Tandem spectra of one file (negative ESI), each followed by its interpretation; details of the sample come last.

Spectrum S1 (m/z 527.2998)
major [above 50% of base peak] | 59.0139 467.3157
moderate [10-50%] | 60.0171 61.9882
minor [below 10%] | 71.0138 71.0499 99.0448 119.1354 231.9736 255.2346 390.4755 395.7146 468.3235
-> By mass alone: 71.0499 C4H7O-, 71.0138 C3H3O2-, 59.0139 C2H3O2-. Energy setting: 27.5.

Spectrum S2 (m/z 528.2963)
major [above 50% of base peak] | 61.9879 87.0089 [C3H3O3-] 129.8386 481.2923
-> Best ion formula, uncertain: C30H42NO7-. Energy setting: 27.5.

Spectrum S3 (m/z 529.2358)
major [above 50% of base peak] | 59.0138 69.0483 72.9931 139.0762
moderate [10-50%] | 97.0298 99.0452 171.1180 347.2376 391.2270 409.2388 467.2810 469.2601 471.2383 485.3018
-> By mass alone: 171.1180 C13H15-, 99.0452 C5H7O2-, 97.0298 C5H5O2-, 72.9931 C2HO3-, 59.0138 C2H3O2-. Energy setting: 27.5.

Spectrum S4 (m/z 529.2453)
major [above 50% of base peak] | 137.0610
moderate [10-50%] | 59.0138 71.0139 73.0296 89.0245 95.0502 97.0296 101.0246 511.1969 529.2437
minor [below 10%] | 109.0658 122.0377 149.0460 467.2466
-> By mass alone: 149.0460 C5H9O5-, 137.0610 C8H9O2-, 109.0658 C7H9O-, 101.0246 C4H5O3-, 97.0296 C5H5O2-, 95.0502 C6H7O-, 89.0245 C3H5O3-, 73.0296 C3H5O2-, 71.0139 C3H3O2-, 59.0138 C2H3O2-. Tentative formulas, best first: C29H37O9- (score 0.47, explains 91%); C30H33N4O5- (score 0.12, explains 95%). Energy setting: 27.5.

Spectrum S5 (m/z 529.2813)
major [above 50% of base peak] | 293.2124 [C18H29O3-]
moderate [10-50%] | 57.0344 [C3H5O-] 68.9983 [C3HO2-] 87.0088 [C3H3O3-] 97.0660 [C6H9O-] 139.0766 [C8H11O2-] 253.0932 [C9H17O8-] 299.2015 [C20H27O2-] 343.1907 433.2753 [C29H37O3-] 451.2885 477.2681 495.2769 529.2836 [C30H41O8- (precursor)]
-> Likely formula C30H42O8 ([M-H]-, ion C30H41O8-). Energy setting: 27.5.
Ranked candidates for C30H42O8 [M-H]-: Proscillaridin, CC1OC(OC2C=C3CCC4C(CCC5(C)C(c6ccc(=O)oc6)CCC45O)C3(C)CC2)C(O)C(O)C1O, p=12%; not listed, p=88%

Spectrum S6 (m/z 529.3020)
major [above 50% of base peak] | 293.2125 [C18H29O3-]
moderate [10-50%] | 59.0138 [C2H3O2-] 195.1391 [C12H19O2-] 253.0929 [C9H17O8-]
minor [below 10%] | 71.0139 [C3H3O2-] 87.0087 89.0244 [C3H5O3-] 101.0245 [C4H5O3-] 113.0244 161.0459 223.1343 [C13H19O3-] 275.2014 [C18H27O2-] 294.2158 485.2927
-> A weak lead: MGMG 18:3;O, C27H46O10, [M-H]-. Energy setting: 27.5.

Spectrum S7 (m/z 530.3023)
major [above 50% of base peak] | 255.2331 [C16H31O2-] 480.3097
moderate [10-50%] | 78.9591
minor [below 10%] | 59.0139 [C2H3O2-] 152.9957 168.0431 191.0564 224.0692 256.2364 469.3236 470.3269 481.3132
-> Likely the lipid LPC 16:0 (C24H50NO7P, [M+Cl]-). Energy setting: 27.5.

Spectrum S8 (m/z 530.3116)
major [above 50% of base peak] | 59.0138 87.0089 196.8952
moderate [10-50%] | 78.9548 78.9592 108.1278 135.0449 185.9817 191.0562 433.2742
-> By mass alone: 87.0089 C3H3O3-, 59.0138 C2H3O2-. Energy setting: 27.5.

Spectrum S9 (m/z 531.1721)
major [above 50% of base peak] | 88.9881 [C2HO4-]
moderate [10-50%] | 60.9931 [CHO3-] 78.9190
minor [below 10%] | 59.0137 71.0139 101.0245 119.0350 441.1795 495.0938
-> Best ion formula, uncertain: C23H31O14-. Energy setting: 27.5.

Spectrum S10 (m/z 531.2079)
major [above 50% of base peak] | 163.0765 [C10H11O2-]
moderate [10-50%] | 59.0138 [C2H3O2-] 129.0559 [C6H9O3-] 161.0457 [C6H9O5-] 253.0508 [C15H9O4-] 451.2128
minor [below 10%] | 71.0138 [C3H3O2-] 73.0296 [C3H5O2-] 85.0294 [C4H5O2-] 101.0244 [C4H5O3-] 209.0609 [C14H9O2-] 295.1341 495.2027 513.2147
-> Best ion formula, uncertain: C24H35O13-. Energy setting: 27.5.

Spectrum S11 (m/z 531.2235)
major [above 50% of base peak] | 531.2228 [C28H35O10- (precursor)]
moderate [10-50%] | 59.0139 [C2H3O2-] 69.0384 69.0427 73.0295 [C3H5O2-] 97.0297 [C5H5O2-] 135.0453 [C8H7O2-] 137.0612 [C8H9O2-] 149.0607 [C9H9O2-] 411.1824 [C24H27O6-] 451.2128 [C27H31O6-] 501.2133 [C27H33O9-]
minor [below 10%] | 57.0346 [C3H5O-] 513.2106
-> Best ion formula, uncertain: C28H35O10-. Energy setting: 27.5.

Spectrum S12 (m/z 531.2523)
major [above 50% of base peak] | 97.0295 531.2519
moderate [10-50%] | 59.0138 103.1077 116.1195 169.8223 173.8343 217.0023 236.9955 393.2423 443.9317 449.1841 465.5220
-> By mass alone: 116.1195 C5H14N3-, 97.0295 C5H5O2-, 59.0138 C2H3O2-. Energy setting: 27.5.

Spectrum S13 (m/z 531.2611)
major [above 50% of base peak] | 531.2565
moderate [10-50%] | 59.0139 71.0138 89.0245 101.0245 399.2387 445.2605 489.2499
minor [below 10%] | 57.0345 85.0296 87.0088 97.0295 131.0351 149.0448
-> Losses from the precursor: C3H2O3 to 445.2605. By mass alone: 131.0351 C5H7O4-, 101.0245 C4H5O3-, 97.0295 C5H5O2-, 89.0245 C3H5O3-, 87.0088 C3H3O3-, 85.0296 C4H5O2-, 71.0138 C3H3O2-, 59.0139 C2H3O2-, 57.0345 C3H5O-. Tentative formulas, best first: C29H39O9- (score 0.49, explains 88%). Energy setting: 27.5.

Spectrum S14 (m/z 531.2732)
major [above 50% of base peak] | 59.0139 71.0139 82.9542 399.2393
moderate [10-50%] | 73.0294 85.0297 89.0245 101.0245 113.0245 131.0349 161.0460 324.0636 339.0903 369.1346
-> By mass alone: 161.0460 C6H9O5-, 113.0245 C5H5O3-, 101.0245 C4H5O3-, 89.0245 C3H5O3-, 85.0297 C4H5O2-, 73.0294 C3H5O2-, 71.0139 C3H3O2-, 59.0139 C2H3O2-. Energy setting: 27.5.

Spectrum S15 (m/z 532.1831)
major [above 50% of base peak] | 59.0138 [C2H3O2-] 71.0138 [C3H3O2-] 89.0245 [C3H5O3-]
moderate [10-50%] | 73.0294 [C3H5O2-] 83.0504 [C5H7O-] 85.0296 [C4H5O2-] 99.0088 [C4H3O3-] 101.0245 [C4H5O3-] 149.0455 [C5H9O5-] 161.0457 [C6H9O5-] 174.0766 [C7H12NO4-] 191.0551 357.1326 400.2422
-> Best ion formula, uncertain: C26H30NO11-. Energy setting: 27.5.

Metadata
Organism listed for the study: Schisandra chinensis
Mass spectrometer: Q Exactive
Title: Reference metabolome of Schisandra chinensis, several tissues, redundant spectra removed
